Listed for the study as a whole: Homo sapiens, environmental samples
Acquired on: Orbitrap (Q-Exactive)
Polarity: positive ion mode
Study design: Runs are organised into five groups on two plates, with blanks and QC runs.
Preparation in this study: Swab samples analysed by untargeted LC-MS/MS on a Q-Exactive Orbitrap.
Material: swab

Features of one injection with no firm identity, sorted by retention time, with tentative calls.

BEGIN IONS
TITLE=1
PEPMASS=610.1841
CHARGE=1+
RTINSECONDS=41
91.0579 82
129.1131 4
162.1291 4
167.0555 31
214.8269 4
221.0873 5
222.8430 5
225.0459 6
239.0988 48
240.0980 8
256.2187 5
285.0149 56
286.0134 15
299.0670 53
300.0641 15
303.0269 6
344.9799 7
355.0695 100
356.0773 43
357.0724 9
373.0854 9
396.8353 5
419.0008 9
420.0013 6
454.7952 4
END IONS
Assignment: Reads as siloxane background ion.

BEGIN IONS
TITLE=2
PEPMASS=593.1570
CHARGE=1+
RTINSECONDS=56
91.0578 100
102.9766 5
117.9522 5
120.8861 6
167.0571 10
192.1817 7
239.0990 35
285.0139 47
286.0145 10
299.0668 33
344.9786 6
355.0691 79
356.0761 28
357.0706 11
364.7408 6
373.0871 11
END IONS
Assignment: Reads as siloxane background ion.

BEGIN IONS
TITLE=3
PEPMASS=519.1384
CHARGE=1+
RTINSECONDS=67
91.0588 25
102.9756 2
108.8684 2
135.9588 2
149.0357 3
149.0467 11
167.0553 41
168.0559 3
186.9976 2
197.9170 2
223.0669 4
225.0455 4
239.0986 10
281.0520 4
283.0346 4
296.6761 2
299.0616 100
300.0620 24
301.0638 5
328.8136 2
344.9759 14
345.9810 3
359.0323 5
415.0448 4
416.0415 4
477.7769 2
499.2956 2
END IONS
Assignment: Reads as siloxane background ion.

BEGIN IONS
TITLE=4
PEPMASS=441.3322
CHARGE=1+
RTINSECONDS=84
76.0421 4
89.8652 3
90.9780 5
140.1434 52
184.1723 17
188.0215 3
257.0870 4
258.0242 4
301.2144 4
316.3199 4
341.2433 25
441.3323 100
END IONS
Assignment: C24H45N2O5+; most likely C24H44N2O5 as [M+H]+. No structure assigned. Likely class: Piperidines. This scan alone may not settle the call.
Fragment ions: 441.3323 C24H45N2O5+ precursor; 140.1434 C9H18N+
Structure candidates for C24H44N2O5 [M+H]+, most likely first: CC1(C)CC(OC(=O)CCC(=O)OC2CC(C)(C)N(CCO)C(C)(C)C2)CC(C)(C)N1 (in silico) 0.11; none of these 0.89

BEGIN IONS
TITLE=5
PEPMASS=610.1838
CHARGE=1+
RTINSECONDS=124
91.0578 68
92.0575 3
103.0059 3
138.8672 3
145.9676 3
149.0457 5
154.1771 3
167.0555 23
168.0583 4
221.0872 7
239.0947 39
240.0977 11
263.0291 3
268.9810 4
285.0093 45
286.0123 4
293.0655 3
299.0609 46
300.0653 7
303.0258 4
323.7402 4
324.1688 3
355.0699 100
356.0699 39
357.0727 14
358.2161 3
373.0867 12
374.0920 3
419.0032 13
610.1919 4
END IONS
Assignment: Reads as siloxane background ion.

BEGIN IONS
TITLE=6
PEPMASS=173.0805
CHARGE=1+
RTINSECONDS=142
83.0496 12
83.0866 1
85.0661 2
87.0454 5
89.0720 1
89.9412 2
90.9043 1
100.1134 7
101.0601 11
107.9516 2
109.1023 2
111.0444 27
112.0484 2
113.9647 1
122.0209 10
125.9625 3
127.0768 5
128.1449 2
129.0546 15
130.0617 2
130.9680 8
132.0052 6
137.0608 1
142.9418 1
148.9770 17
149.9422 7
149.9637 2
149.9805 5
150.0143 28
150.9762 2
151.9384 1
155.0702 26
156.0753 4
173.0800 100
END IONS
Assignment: Ion formula C8H13O4+; adduct and structure open. Possibly formed in the source.

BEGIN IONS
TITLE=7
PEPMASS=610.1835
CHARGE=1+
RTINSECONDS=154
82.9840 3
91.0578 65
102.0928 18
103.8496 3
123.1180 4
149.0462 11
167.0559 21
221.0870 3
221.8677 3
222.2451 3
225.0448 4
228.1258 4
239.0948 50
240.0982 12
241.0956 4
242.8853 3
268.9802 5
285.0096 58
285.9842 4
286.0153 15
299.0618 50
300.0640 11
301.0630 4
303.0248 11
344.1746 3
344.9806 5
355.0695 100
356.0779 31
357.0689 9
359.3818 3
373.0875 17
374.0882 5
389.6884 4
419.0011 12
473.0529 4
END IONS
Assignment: Reads as siloxane background ion.

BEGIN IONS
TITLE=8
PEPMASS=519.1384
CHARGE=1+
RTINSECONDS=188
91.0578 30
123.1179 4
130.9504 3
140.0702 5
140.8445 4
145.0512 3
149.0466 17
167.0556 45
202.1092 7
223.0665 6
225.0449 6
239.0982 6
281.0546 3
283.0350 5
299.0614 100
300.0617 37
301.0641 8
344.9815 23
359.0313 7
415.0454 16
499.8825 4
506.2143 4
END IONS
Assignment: Reads as siloxane background ion.

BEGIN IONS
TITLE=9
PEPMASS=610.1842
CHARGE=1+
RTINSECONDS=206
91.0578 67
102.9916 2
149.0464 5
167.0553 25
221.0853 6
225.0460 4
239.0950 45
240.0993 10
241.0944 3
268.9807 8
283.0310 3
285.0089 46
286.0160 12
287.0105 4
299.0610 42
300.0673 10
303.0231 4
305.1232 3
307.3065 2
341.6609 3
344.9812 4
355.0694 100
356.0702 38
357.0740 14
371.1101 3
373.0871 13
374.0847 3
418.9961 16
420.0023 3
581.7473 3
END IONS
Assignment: Reads as siloxane background ion.

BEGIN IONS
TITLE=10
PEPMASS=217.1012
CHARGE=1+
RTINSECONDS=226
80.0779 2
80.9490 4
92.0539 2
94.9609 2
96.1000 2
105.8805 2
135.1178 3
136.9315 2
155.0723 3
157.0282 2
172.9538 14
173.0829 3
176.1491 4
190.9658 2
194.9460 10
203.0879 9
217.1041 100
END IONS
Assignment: Fragments with one fitting formula: 135.1178 C10H15+. Formula: undetermined. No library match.

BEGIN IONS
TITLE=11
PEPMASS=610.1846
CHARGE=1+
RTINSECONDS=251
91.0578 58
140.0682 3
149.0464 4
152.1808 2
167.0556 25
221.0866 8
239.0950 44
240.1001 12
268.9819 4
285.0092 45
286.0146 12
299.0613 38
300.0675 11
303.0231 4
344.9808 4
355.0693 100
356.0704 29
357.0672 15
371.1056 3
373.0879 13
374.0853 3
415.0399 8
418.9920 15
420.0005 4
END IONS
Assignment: Reads as siloxane background ion.

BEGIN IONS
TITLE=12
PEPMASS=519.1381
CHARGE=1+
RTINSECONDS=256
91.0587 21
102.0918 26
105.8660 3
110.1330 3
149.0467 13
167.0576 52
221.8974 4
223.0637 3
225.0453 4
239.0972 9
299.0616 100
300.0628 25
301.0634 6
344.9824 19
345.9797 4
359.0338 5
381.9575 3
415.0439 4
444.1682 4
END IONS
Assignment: Reads as siloxane background ion.

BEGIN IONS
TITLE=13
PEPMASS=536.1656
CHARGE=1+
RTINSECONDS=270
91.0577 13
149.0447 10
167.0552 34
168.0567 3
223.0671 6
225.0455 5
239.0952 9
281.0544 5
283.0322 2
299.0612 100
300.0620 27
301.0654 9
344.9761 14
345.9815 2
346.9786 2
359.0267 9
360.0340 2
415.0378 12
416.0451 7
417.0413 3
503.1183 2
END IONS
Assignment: Reads as siloxane background ion.

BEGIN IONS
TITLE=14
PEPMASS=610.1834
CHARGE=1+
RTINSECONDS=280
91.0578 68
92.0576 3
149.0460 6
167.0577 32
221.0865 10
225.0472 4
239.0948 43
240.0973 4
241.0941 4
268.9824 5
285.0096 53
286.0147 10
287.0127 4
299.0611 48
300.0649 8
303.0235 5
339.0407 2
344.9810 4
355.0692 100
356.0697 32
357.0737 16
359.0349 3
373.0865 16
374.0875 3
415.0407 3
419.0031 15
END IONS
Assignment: Reads as siloxane background ion.

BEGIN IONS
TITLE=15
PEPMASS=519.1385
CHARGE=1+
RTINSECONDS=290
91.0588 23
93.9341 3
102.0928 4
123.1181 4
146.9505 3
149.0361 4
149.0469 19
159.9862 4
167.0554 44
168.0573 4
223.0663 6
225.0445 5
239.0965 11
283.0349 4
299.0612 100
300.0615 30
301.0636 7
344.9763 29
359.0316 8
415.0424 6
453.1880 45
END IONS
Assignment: Reads as siloxane background ion.

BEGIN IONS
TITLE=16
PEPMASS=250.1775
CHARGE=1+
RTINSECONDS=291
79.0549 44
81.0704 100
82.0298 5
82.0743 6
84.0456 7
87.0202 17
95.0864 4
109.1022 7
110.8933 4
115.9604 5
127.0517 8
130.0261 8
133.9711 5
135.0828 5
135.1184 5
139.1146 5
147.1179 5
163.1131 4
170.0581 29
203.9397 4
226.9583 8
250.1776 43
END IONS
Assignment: Fragments with one fitting formula: 81.0704 C6H9+. Formula: undetermined. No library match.
